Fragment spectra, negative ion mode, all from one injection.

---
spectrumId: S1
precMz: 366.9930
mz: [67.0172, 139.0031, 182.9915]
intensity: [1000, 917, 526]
The ion at 182.9915 would be the monomer if this is a proton-bound dimer. Tentative formulas, best first: C15H11O7S2- (100% of fragment height).

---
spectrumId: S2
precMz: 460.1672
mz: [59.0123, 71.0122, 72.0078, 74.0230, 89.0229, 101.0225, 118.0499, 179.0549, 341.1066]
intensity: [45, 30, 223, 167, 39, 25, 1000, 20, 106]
Ion formula probably C16H30NO14-.
Assigned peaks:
- m/z 341.1066 C12H21O11-
- m/z 118.0499 C4H8NO3-
- m/z 74.0230 C2H4NO2-
- m/z 72.0078 C2H2NO2-
- m/z 59.0123 C2H3O2-

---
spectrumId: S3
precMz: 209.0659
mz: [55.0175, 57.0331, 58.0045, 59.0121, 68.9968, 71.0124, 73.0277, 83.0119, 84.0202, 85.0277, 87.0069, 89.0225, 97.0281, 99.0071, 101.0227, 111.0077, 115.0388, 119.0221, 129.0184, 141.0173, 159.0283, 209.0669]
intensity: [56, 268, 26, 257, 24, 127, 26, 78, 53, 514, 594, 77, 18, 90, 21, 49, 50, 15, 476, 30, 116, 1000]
Low-mass fragments fit 115.0388 C5H7O3-, 89.0225 C3H5O3-, 87.0069 C3H3O3-, 71.0124 C3H3O2-, 59.0121 C2H3O2-, 57.0331 C3H5O-, 55.0175 C3H3O-.

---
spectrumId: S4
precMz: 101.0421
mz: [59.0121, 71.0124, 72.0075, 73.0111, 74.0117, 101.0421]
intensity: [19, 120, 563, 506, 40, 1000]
Precursor loses C2H4 to 73.0111.

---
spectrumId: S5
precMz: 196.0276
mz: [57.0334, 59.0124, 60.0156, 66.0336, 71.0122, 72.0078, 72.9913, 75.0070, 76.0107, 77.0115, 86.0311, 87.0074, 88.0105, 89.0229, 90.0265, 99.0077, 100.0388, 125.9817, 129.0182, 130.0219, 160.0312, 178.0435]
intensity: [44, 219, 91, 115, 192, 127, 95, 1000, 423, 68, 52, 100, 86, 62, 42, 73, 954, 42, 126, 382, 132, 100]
Low-mass fragments fit 89.0229 C3H5O3-, 87.0074 C3H3O3-, 75.0070 C2H3O3-, 72.9913 C2HO3-, 72.0078 C2H2NO2-, 71.0122 C3H3O2-, 59.0124 C2H3O2-.

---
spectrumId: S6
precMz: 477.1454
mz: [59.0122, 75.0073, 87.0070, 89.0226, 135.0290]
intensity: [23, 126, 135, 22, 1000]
Low-mass fragments fit 87.0070 C3H3O3-, 75.0073 C2H3O3-.

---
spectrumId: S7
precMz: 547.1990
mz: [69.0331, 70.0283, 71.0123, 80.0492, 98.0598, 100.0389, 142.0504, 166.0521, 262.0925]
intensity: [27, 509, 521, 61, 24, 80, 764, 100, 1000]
Low-mass fragments fit 71.0123 C3H3O2-, 70.0283 C3H4NO-.

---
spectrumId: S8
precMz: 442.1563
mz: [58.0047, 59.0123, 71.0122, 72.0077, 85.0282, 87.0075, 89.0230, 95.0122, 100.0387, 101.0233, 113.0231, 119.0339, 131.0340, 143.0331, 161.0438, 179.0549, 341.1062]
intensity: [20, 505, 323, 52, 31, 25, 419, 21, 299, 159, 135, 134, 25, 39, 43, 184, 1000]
C16H28NO13-; most likely C16H29NO13 as [M-H]-. No structure assigned.
Assigned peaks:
- m/z 341.1062 C12H21O11-
- m/z 179.0549 C6H11O6-
- m/z 161.0438 C6H9O5-
- m/z 119.0339 C4H7O4-
- m/z 113.0231 C5H5O3-
- m/z 101.0233 C4H5O3-
- m/z 100.0387 C4H6NO2-
- m/z 89.0230 C3H5O3-
- m/z 72.0077 C2H2NO2-
- m/z 71.0122 C3H3O2-
- m/z 59.0123 C2H3O2-

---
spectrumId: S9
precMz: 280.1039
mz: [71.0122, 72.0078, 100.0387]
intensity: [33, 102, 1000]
C10H18NO8-; most likely C10H19NO8 as [M-H]-. No structure assigned. Likely class: Organooxygen compounds.
Assigned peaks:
- m/z 100.0387 C4H6NO2-
- m/z 72.0078 C2H2NO2-
Candidates, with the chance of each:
- COCC1OC(O)C(NC(C)=O)C(O)C1O as [M+HCOO]-, p=11%
- N-acetylglucosamine, CC(=O)NC1C(O)OC(CO)C(O)C1O as [M+CH3COO]-, p=6%
- something else, p=83%

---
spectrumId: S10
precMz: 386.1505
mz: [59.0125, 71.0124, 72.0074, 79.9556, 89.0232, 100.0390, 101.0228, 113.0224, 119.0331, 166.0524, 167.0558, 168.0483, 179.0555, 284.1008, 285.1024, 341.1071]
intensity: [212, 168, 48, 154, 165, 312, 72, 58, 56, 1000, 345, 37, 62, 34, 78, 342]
Low-mass fragments fit 89.0232 C3H5O3-, 71.0124 C3H3O2-, 59.0125 C2H3O2-.

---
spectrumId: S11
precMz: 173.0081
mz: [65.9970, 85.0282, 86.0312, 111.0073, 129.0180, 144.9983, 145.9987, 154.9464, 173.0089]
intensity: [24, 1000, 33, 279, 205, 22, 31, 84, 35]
Likely Aconitic acid, O=C(O)C=C(CC(=O)O)C(=O)O (C6H6O6, [M-H]-). Likely class: Carboxylic acids and derivatives.
Assigned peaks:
- m/z 173.0089 precursor
- m/z 129.0180 C5H5O4- (loss of CO2)
- m/z 111.0073 C5H3O3- (loss of CH2O3)
- m/z 85.0282 C4H5O2- (loss of C2O4)
Candidates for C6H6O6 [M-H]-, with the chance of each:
- Aconitic acid, O=C(O)C=C(CC(=O)O)C(=O)O, p=87%
- something else, p=13%

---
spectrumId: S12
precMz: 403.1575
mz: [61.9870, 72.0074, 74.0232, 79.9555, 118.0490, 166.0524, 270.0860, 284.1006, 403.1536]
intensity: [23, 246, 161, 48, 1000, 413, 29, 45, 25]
Low-mass fragments fit 118.0490 C4H8NO3-, 74.0232 C2H4NO2-, 72.0074 C2H2NO2-.

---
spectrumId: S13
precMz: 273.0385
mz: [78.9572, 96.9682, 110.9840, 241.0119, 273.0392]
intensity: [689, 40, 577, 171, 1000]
Tentative formulas, best first: C8H10N4O5P- (97% of fragment height). Precursor loses CH4O to 241.0119, C6H10O5 to 110.9840.

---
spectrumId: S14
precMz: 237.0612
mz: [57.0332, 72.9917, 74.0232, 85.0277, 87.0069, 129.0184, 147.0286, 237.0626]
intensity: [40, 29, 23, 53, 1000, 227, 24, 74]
[M-H]- of C8H14O8; best candidate, uncertain: O=C(O)C(=O)CC(O)C(O)C(O)C(O)CO.
Assigned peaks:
- m/z 129.0184 C5H5O4-
- m/z 87.0069 C3H3O3-
- m/z 85.0277 C4H5O2-
Candidates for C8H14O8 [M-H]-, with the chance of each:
- O=C(O)C(=O)CC(O)C(O)C(O)C(O)CO, p=52%
- 3-Deoxy-manno-oct-2-ulosonic acid, O=C(O)C1(O)CC(O)C(O)C(C(O)CO)O1, p=26%
- something else, p=22%

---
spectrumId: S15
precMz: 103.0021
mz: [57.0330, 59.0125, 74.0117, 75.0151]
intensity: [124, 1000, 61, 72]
Precursor loses CO2 to 59.0125. Low-mass fragments fit 59.0125 C2H3O2-.

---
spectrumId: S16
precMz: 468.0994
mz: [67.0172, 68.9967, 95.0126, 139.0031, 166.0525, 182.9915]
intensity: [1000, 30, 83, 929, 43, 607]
Tentative formulas, best first: C20H22NO10S- (100% of fragment height).

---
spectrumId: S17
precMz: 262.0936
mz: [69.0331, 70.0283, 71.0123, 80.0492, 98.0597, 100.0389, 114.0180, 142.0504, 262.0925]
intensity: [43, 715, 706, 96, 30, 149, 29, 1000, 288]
C10H16NO7-; most likely C10H17NO7 as [M-H]-. No structure assigned.
Assigned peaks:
- m/z 262.0925 precursor
- m/z 142.0504 C6H8NO3-
- m/z 100.0389 C4H6NO2-
- m/z 80.0492 C5H6N-
- m/z 71.0123 C3H3O2-
- m/z 70.0283 C3H4NO-
- m/z 69.0331 C4H5O-
Candidates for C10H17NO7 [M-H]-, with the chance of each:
- CC(=O)NC1C(O)C(O)C(CO)OC1(O)C(C)=O, p=22%
- OCC1OC2ON3CC(O)C(O)C3C2C(O)C1O, p=11%
- CC(=O)C1(O)OC(CO)C(O)C(O)C1(N)C(C)=O, p=6%
- something else, p=61%

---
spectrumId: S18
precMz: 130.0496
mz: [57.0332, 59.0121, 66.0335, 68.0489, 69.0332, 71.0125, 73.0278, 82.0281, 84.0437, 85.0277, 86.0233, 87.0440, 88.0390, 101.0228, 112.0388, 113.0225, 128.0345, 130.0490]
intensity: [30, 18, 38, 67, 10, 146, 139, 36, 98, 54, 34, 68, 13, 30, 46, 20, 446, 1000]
Composition C5H8NO3-; not identified further. Likely class: Carboxylic acids and derivatives.
Assigned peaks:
- m/z 130.0490 precursor
- m/z 113.0225 C5H5O3- (loss of NH3)
- m/z 112.0388 C5H6NO2- (loss of H2O)
- m/z 101.0228 C4H5O3- (loss of CH3N)
- m/z 87.0440 C4H7O2- (loss of HNCO)
- m/z 86.0233 C3H4NO2- (loss of C2H4O)
- m/z 85.0277 C4H5O2- (loss of CH3NO)
- m/z 84.0437 C4H6NO- (loss of CH2O2)
- m/z 82.0281 C4H4NO- (loss of CH4O2)
- m/z 73.0278 C3H5O2- (loss of C2H3NO)
- m/z 71.0125 C3H3O2- (loss of C2H5NO)
- m/z 68.0489 C4H6N- (loss of CH2O3)
- m/z 66.0335 C4H4N- (loss of CH2O2 + H2O)
- m/z 59.0121 C2H3O2- (loss of C3H5NO)
- m/z 57.0332 C3H5O- (loss of C2H3NO2)

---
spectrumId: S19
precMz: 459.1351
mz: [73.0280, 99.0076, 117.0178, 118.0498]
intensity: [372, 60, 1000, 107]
Ion formula probably C16H27O15-.
Assigned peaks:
- m/z 117.0178 C4H5O4-
- m/z 99.0076 C4H3O3-
- m/z 73.0280 C3H5O2-

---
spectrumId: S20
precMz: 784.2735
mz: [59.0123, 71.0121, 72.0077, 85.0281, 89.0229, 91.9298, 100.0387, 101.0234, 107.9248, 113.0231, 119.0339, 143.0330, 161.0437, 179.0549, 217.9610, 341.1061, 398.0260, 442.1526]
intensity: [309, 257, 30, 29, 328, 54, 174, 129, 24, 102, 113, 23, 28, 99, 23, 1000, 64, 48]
Low-mass fragments fit 113.0231 C5H5O3-, 101.0234 C4H5O3-, 89.0229 C3H5O3-, 71.0121 C3H3O2-, 59.0123 C2H3O2-.

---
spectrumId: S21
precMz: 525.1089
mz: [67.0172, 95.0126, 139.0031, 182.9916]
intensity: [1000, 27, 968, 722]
Tentative formulas, best first: C19H25O17- (100% of fragment height).

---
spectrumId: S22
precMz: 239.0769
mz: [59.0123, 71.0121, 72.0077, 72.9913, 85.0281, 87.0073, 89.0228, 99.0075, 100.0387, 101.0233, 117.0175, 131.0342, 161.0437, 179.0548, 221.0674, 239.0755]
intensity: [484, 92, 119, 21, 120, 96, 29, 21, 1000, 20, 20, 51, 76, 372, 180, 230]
Ion formula probably C8H15O8-.
